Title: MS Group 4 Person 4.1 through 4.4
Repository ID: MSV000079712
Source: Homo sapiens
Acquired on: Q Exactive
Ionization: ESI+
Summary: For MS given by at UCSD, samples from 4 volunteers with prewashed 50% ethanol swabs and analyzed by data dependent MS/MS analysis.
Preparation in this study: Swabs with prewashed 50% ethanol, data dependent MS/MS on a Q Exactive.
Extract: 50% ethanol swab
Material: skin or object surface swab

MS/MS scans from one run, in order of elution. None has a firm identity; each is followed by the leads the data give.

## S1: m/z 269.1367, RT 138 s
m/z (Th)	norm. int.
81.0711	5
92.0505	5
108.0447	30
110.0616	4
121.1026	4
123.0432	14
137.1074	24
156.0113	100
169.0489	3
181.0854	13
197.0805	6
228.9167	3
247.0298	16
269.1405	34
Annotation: Fragments with one fitting formula: 137.1074 C8H13N2+, 108.0447 C6H6NO+, 92.0505 C6H6N+.

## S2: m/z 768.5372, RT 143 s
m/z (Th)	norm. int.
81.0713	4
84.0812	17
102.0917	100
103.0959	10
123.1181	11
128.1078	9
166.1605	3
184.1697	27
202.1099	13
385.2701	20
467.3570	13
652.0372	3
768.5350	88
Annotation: Fragments with one fitting formula: 128.1078 C7H14NO+, 102.0917 C5H12NO+, 84.0812 C5H10N+. Commonly read as 84.0812 (lysine or pipecolate immonium), though other structures fit.

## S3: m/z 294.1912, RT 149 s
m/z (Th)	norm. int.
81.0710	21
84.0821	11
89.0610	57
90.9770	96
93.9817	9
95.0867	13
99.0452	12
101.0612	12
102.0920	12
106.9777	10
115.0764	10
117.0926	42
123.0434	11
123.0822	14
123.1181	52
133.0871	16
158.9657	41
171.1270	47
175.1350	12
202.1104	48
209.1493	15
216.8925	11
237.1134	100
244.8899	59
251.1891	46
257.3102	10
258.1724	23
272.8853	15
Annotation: Best ion formula, uncertain: C13H28NO6+. This spectrum alone may not be enough to confirm it. Some main peaks are unassigned, so the spectrum may be mixed.

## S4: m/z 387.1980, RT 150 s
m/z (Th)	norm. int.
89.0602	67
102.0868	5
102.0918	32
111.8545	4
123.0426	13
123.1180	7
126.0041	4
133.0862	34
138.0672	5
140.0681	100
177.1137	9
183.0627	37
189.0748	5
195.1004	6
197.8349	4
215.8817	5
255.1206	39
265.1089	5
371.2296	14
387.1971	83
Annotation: Fragments with one fitting formula: 133.0862 C6H13O3+, 102.0918 C5H12NO+, 89.0602 C4H9O2+. Commonly read as 133.0862 (polyethylene glycol unit), 89.0602 (polyethylene glycol unit), though other structures fit.

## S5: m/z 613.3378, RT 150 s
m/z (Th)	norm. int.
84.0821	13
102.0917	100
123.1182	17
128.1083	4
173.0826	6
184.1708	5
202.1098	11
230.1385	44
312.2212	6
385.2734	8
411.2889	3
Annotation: Fragments with one fitting formula: 173.0826 C9H9N4+, 102.0917 C5H12NO+.

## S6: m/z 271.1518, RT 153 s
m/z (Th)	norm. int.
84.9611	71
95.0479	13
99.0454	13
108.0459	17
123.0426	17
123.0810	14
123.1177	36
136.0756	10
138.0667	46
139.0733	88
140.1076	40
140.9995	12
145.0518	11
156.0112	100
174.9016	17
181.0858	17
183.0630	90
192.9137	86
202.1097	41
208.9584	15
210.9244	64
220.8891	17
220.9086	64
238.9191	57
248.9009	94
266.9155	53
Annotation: Fragments with one fitting formula: 140.1076 C8H14NO+, 138.0667 C6H8N3O+.

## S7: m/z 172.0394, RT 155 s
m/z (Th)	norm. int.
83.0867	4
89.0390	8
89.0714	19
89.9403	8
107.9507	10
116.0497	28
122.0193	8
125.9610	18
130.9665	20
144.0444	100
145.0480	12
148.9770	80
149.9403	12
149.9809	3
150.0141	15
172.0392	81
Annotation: Best ion formula, uncertain: C10H6NO2+. This spectrum alone may not be enough to confirm it.

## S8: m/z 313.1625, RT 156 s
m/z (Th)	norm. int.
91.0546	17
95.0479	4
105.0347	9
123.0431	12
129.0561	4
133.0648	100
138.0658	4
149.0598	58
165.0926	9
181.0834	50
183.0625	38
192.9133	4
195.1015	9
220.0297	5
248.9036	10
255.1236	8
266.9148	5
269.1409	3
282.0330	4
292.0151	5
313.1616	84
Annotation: Ranked ion formulas (unconfirmed): C14H26NaO6+, score 0.08. Fragments with one fitting formula: 91.0546 C7H7+. Commonly read as 91.0546 (benzyl or tropylium), though other structures fit.

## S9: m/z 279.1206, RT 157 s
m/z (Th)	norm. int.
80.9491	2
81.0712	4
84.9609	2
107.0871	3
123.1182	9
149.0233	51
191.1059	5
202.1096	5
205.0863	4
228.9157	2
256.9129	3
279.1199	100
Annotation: Best ion formula, uncertain: C13H20NaO5+. This ion alone may not settle the call.
Assigned peaks: 279.1199 precursor; 205.0863 C12H13O3+ (CH7NaO2 lost); 149.0233 C8H5O3+ (C5H15NaO2 lost)

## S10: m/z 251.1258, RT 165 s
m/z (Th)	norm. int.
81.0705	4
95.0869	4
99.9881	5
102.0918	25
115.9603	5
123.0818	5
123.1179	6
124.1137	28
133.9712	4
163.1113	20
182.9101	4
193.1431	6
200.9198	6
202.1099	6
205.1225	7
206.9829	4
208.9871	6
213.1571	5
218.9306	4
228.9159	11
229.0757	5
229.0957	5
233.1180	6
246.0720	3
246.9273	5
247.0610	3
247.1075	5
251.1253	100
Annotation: Composition C12H20NaO4+; not identified further. This ion alone may not settle the call.

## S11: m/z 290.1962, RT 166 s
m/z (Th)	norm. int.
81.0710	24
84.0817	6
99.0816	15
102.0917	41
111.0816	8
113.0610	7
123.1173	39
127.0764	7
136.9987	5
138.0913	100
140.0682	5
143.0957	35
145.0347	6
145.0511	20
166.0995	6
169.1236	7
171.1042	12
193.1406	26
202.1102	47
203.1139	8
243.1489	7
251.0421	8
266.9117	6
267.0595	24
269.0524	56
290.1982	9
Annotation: Fragments with one fitting formula: 169.1236 C10H17O2+, 145.0511 C7H5N4+, 127.0764 C7H11O2+, 123.1173 C9H15+, 102.0917 C5H12NO+, 84.0817 C5H10N+.

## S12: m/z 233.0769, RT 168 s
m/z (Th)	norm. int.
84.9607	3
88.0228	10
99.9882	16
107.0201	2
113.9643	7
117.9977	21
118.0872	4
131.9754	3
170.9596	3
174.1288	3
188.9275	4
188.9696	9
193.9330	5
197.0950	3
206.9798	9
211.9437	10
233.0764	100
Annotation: Fragments with one fitting formula: 118.0872 C5H12NO2+.

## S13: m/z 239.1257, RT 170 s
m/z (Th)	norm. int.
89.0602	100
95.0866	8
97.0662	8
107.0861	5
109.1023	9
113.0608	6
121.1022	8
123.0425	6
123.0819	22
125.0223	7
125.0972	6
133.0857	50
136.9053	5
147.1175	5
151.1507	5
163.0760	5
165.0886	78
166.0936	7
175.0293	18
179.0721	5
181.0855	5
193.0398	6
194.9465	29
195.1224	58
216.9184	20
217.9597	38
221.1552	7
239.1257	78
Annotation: Best ion formula, uncertain: C11H20NaO4+.
Assigned peaks: 239.1257 precursor; 165.0886 C8H14NaO2+ (C3H6O2 lost); 147.1175 C11H15+ (H5NaO4 lost); 133.0857 C6H13O3+ (C5H7NaO lost); 125.0972 C8H13O+ (C3H7NaO3 lost); 125.0223 C4H6NaO3+ (C7H14O lost); 123.0425 C5H8NaO2+ (C6H12O2 lost); 121.1022 C9H13+ (C2H7NaO4 lost); 113.0608 C6H9O2+ (C5H11NaO2 lost); 109.1023 C8H13+ (C3H7NaO4 lost); 107.0861 C8H11+ (C3H9NaO4 lost); 95.0866 C7H11+ (C4H9NaO4 lost); 89.0602 C4H9O2+ (C7H11NaO2 lost)

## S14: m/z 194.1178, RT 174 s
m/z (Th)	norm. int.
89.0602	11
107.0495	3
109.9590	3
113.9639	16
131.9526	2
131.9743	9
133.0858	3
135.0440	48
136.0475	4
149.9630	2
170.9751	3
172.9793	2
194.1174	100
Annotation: Best ion formula, uncertain: C11H16NO2+.
Assigned peaks: 194.1174 precursor; 135.0440 C8H7O2+ (C3H9N lost); 107.0495 C7H7O+ (C4H9NO lost)
Chance of each structure for C11H16NO2 [M]+: (4-carboxyphenyl)methyl-trimethylazanium, C[N+](C)(C)Cc1ccc(C(=O)O)cc1 0.12; other 0.88

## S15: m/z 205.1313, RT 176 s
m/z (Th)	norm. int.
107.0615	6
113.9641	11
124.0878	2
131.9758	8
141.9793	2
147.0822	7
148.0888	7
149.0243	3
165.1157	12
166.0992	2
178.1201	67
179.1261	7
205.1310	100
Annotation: Best ion formula, uncertain: C10H18N2NaO+. A better scan would help confirm this.
Assigned peaks: 205.1310 precursor; 178.1201 C9H17NNaO+ (HCN lost); 165.1157 C10H15NO+•; 107.0615 C6H7N2+ (C4H11NaO lost)
